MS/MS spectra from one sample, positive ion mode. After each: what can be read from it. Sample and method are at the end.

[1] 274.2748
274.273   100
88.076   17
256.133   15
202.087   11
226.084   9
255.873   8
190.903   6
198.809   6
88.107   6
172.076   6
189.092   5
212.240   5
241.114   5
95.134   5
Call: Composition C16H36NO2+; not identified further. This scan alone may not settle the call. Retention time: 14.2 min.

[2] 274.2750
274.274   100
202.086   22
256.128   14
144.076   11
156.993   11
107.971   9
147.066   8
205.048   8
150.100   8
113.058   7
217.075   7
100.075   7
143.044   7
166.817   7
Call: Composition C16H36NO2+; not identified further. This scan alone may not settle the call. Retention time: 14.2 min.

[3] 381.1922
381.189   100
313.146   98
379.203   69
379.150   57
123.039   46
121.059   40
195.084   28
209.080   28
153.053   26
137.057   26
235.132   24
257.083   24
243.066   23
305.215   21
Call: Tentative composition C20H29O7+. This scan alone may not settle the call. Some main peaks are unassigned, so the spectrum may be mixed. Retention time: 14.2 min.

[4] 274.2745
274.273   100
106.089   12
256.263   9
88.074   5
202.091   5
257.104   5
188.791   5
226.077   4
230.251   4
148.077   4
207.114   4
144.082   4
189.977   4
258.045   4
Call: Tentative composition C16H36NO2+. This scan alone may not settle the call. Retention time: 14.3 min.

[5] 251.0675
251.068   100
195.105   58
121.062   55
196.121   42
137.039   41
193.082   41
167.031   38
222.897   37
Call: Composition C14H12NaO3+; not identified further. Another ion of the same compound would help confirm this. Retention time: 14.3 min.

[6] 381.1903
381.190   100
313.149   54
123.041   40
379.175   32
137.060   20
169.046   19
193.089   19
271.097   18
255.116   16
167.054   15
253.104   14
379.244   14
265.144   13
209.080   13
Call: Tentative composition C20H29O7+. This scan alone may not settle the call. Some main peaks are unassigned, so the spectrum may be mixed. Retention time: 14.3 min.

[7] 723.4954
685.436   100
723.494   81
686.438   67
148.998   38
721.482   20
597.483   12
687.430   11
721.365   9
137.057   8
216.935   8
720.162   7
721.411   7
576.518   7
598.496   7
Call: Tentative composition C41H72O8P+. This scan alone may not settle the call. Some main peaks are unassigned, so the spectrum may be mixed. Retention time: 14.3 min.

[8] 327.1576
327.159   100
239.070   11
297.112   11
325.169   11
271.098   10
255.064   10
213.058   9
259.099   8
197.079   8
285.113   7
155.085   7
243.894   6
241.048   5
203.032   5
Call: Tentative composition C20H23O4+. This scan alone may not settle the call. Retention time: 14.3 min.

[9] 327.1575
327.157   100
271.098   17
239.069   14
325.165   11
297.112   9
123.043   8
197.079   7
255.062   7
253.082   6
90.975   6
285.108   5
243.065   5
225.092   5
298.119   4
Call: Tentative composition C18H24NaO4+. This scan alone may not settle the call. Retention time: 14.3 min.

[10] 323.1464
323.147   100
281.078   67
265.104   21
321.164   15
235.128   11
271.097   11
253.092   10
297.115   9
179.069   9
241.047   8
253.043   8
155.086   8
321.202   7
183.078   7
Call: Tentative composition C15H24NaO6+. This scan alone may not settle the call. Retention time: 14.3 min.

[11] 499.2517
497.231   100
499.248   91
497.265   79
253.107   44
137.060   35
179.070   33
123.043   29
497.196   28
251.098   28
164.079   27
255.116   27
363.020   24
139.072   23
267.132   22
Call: By mass alone: 137.060 C8H9O2+. No confident formula. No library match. Retention time: 14.3 min.

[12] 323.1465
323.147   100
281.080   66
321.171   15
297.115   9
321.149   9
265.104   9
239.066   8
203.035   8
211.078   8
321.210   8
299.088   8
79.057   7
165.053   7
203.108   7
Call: Tentative composition C15H24NaO6+. This scan alone may not settle the call. Retention time: 14.4 min.

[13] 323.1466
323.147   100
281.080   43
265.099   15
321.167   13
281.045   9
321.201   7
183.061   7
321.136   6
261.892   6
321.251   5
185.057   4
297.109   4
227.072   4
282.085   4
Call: Tentative composition C15H24NaO6+. This scan alone may not settle the call. Retention time: 14.4 min.

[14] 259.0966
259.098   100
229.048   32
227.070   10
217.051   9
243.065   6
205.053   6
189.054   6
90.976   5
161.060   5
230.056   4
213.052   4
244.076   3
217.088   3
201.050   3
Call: Precursor loses CH4O to 227.070, C3H6 to 217.051. No confident formula. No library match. Retention time: 14.4 min.

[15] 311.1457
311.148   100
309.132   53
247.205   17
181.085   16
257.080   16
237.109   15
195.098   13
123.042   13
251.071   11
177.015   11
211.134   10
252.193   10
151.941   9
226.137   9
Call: No confident formula. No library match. Retention time: 14.4 min.

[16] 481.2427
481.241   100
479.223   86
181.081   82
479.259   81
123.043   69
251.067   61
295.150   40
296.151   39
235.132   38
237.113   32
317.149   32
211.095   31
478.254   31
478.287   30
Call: No confident formula. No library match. Retention time: 14.4 min.

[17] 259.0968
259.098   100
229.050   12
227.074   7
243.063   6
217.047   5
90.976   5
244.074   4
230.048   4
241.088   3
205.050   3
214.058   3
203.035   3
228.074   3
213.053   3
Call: Composition C15H15O4+; not identified further. This scan alone may not settle the call. Retention time: 14.4 min.

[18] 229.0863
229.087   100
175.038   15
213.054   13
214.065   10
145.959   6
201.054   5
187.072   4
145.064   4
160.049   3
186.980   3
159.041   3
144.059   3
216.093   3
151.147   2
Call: Precursor loses C2H4 to 201.054. No confident formula. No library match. Retention time: 14.4 min.

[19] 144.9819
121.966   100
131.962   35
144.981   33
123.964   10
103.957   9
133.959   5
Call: Likely inorganic or metal-containing ion. Retention time: 14.4 min.

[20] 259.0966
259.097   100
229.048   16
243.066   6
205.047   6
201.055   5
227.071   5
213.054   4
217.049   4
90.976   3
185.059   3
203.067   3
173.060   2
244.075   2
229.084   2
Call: Likely formula C15H14O4 ([M+H]+, ion C15H15O4+). Retention time: 14.5 min.

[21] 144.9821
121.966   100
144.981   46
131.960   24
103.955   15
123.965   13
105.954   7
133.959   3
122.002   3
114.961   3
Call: Likely inorganic or metal-containing ion. Retention time: 14.5 min.

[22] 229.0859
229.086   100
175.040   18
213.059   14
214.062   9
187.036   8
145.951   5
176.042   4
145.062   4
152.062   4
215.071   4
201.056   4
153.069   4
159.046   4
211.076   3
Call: Composition C14H13O3+; not identified further. Retention time: 14.5 min.

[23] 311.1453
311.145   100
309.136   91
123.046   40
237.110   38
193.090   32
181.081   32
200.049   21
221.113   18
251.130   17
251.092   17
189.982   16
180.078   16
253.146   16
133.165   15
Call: Tentative composition C14H24NaO6+. This scan alone may not settle the call. Some main peaks are unassigned, so the spectrum may be mixed. Retention time: 14.5 min.

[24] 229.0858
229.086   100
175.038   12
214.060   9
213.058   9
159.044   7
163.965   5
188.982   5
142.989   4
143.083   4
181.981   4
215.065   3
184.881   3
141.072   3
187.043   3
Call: Composition C14H13O3+; not identified further. Retention time: 14.5 min.

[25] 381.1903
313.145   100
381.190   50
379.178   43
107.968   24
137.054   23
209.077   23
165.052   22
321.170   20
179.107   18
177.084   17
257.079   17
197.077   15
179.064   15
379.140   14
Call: Tentative composition C20H29O7+. This scan alone may not settle the call. Retention time: 14.5 min.

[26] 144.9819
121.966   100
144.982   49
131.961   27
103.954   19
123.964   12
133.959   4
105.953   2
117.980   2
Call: Likely inorganic or metal-containing ion. Retention time: 14.5 min.

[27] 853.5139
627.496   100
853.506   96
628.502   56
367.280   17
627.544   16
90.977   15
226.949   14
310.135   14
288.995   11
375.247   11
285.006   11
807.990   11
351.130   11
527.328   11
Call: No confident formula. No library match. Retention time: 14.5 min.

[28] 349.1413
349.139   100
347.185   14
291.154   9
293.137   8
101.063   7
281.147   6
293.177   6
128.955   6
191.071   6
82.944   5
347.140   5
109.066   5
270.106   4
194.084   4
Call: Tentative composition C20H22NaO4+. Another ion of the same compound would help confirm this. Retention time: 14.5 min.

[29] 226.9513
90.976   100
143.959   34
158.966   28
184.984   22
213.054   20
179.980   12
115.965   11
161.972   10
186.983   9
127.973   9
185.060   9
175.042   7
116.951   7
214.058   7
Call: Likely inorganic or metal-containing ion. This scan alone may not settle the call. Retention time: 14.6 min.

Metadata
Source: Citrus sinensis
MS platform: maXis 4G
Preparation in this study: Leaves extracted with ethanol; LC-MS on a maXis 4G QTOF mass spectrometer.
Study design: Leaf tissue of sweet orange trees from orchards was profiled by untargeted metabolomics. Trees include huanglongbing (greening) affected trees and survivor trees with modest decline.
Material: leaf
Extract: ethanol
Method: maXis 4G LC-MS
Study: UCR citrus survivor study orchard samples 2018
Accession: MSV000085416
